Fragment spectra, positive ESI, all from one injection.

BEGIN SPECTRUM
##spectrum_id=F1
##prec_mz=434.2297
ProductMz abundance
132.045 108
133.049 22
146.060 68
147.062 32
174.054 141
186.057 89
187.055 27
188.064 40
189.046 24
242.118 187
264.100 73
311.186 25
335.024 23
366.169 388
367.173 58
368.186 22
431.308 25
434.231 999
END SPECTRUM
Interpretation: Tentative composition C23H28N7O2+. A better scan would help confirm this. RT = 550 s.
Fragment ions: 132.045 C8H6NO+; 146.060 C9H8NO+; 174.054 C10H8NO2+; 242.118 C15H16NO2+; 264.100 C13H10N7+; 311.186 C18H23N4O+; 366.169 C18H20N7O2+ (C5H8 lost); 434.231 C23H28N7O2+ precursor
Structure candidates for C23H27N7O2 [M+H]+, most likely first: CC(=O)c1cc2cnc(Nc3ccc(N4CCNCC4)cn3)nc2n(C2CCCC2)c1=O: 0.24; not listed: 0.76

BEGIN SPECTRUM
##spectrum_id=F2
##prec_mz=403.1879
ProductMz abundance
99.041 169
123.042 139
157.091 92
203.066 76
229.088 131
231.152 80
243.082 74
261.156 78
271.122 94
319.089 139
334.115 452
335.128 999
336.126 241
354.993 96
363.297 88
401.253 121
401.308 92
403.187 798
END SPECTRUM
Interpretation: Tentative composition C24H28NaO4+. RT = 559 s

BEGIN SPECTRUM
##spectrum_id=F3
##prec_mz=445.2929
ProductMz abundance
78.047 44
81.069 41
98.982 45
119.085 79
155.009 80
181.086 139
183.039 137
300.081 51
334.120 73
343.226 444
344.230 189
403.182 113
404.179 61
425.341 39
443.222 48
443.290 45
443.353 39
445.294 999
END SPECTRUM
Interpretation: Tentative composition C25H42NaO5+. RT = 548 s

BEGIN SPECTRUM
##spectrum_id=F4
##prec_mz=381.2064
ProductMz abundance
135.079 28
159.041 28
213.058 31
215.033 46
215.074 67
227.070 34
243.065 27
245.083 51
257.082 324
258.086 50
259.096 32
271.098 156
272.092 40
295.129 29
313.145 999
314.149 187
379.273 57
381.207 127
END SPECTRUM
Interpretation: Tentative composition C24H29O4+. A better scan would help confirm this. RT = 558 s.
Fragment ions: 215.033 C12H7O4+; 257.082 C15H13O4+; 313.145 C19H21O4+ (C5H8 lost); 381.207 C24H29O4+ precursor

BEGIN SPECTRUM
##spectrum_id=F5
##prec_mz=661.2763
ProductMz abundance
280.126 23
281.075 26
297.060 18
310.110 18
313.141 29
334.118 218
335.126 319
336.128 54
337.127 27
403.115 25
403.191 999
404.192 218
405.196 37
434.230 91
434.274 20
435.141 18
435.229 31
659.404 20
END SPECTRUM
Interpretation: C39H42NaO8+; most likely C39H42O8 as [M+Na]+. No structure assigned. RT = 551 s.
Fragment ions: 334.118 C19H19NaO4+•; 335.126 C19H20NaO4+; 403.191 C26H27O4+

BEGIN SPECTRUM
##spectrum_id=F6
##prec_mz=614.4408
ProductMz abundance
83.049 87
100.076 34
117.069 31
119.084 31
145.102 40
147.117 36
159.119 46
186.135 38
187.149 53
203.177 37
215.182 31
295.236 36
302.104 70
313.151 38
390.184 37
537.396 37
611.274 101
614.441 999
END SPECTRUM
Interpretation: Tentative composition C37H60NO6+. A better scan would help confirm this. RT = 559 s

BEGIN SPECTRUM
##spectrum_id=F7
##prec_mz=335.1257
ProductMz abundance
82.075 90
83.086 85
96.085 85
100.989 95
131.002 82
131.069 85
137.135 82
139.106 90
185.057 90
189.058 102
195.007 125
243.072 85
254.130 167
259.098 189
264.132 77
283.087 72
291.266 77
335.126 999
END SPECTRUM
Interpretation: Tentative composition C19H20NaO4+. RT = 555 s

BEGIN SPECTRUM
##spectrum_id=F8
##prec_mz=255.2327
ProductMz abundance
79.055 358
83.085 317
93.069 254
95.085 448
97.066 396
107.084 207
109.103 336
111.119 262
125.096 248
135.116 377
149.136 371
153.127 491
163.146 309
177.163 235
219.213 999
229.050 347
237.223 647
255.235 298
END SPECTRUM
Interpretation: Composition C16H31O2+; not identified further. RT = 548 s

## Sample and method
Source: Citrus sinensis
Acquired on: maXis 4G
Preparation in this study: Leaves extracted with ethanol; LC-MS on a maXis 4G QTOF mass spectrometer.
Material: leaf
Method: maXis 4G LC-MS
Extract: ethanol
Data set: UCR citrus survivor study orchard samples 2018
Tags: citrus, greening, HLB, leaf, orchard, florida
